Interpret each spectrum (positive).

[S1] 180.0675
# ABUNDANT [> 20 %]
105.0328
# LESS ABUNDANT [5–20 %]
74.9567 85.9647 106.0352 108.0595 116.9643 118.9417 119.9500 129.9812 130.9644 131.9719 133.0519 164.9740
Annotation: [M+H]+ of C9H9NO3: Hippuric acid, O=C(O)CNC(=O)c1ccccc1. Class: Benzene and substituted derivatives. This scan alone may not settle the call. Estimated probability 0.90. RT = 1.5 min.
Peak formulas, by exact mass: 105.0328 C7H5O+ benzoyl
Candidates for C9H9NO3 [M+H]+, with the chance of each: Hippuric acid, O=C(O)CNC(=O)c1ccccc1, p=90%; not listed, p=10%

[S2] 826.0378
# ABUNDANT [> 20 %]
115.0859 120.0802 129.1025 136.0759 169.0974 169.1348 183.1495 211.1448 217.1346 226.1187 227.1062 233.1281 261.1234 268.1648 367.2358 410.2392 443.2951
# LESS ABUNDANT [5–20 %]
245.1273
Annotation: Small ions: 115.0859 C5H11N2O+. No confident formula. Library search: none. RT = 4.7 min

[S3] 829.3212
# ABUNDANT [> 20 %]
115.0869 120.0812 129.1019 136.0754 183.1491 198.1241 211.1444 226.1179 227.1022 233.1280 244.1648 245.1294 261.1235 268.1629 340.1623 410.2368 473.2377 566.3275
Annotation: Small ions: 120.0812 C8H10N+, 115.0869 C5H11N2O+. Possible markers: 120.0812 (phenylalanine immonium). No confident formula. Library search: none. RT = 4.8 min

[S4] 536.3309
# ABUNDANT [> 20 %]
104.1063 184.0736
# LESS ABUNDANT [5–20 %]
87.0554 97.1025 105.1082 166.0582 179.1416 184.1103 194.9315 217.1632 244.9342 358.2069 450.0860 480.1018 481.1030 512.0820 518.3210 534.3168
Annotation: Composition C26H51NO8P+; not identified further. This scan alone may not settle the call. Estimated probability 0.94. RT = 5.4 min.
Peak formulas, by exact mass: 518.3210 C26H49NO7P+ (loss of H2O); 194.9315 C3O8P+; 184.1103 C6H19NO3P+; 184.0736 C5H15NO4P+; 179.1416 C12H19O+; 104.1063 C5H14NO+; 97.1025 C7H13+

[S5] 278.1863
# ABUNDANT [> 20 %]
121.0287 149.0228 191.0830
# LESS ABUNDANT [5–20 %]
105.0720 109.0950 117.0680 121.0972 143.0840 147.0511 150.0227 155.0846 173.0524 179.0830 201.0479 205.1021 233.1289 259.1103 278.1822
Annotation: Losses from the precursor: C2H7N to 233.1289. Candidate ion formulas, none certain: C15H24N3O2+ (score 0.15, explains 48%). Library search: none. RT = 9.4 min

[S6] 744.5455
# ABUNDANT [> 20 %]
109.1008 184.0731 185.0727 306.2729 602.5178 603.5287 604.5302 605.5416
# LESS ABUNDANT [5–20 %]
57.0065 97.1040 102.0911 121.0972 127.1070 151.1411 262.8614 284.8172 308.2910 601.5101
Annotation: Losses from the precursor: C2H8NO4P to 603.5287. No confident formula. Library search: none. RT = 9.5 min

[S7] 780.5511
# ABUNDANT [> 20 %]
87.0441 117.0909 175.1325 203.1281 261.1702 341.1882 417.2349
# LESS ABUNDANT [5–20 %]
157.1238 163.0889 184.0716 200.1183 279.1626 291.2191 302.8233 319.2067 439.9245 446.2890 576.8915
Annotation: Small ions: 87.0441 C4H7O2+. No confident formula. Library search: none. RT = 9.7 min

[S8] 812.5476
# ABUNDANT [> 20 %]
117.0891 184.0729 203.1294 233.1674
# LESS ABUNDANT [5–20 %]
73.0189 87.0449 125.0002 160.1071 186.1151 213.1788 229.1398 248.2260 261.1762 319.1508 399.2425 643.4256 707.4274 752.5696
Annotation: Tentatively the lipid PC 36:4;O3 (C44H80NO11P, [M+H-H2O]+). Estimated probability 0.59. RT = 9.9 min.
Peak formulas, by exact mass: 203.1294 C10H19O4+; 184.0729 C5H15NO4P+; 125.0002 C2H6O4P+; 87.0449 C4H7O2+

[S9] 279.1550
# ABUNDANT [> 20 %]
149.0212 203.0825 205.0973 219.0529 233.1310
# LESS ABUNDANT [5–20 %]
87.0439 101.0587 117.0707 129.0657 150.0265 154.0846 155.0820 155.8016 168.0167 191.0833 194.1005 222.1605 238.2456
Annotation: Small ions: 117.0707 C9H9+, 87.0439 C4H7O2+. No confident formula. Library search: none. RT = 10.1 min

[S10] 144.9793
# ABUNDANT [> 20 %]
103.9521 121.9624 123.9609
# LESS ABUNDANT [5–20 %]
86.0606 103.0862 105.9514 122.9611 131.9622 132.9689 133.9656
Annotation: Likely inorganic or metal-containing ion. Estimated probability 0.80. RT = 11.4 min

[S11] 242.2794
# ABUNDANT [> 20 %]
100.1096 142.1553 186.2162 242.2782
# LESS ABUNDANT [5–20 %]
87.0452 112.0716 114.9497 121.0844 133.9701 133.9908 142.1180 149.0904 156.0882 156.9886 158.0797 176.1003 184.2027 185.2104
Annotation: Losses from the precursor: C4H8 to 186.2162. No confident formula. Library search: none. RT = 11.4 min

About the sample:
Organism: Homo sapiens
MS platform: maXis
Material: breast milk
Method: RPLC positive mode, maXis impact HD
Dataset: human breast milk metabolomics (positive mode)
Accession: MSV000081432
